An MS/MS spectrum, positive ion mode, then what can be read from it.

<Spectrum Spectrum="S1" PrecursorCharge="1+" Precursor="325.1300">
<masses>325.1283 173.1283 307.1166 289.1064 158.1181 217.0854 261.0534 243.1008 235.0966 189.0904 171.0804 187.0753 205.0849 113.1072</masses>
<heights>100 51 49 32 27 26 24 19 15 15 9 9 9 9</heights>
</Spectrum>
Reads as calcium adduct ion (CaC13H23N3O4+). Observed at 1.3 min.

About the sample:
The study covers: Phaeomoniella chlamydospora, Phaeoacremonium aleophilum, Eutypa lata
Acquired on: Q Exactive
Material: fungal culture extract
Project: Fungal Siderophores
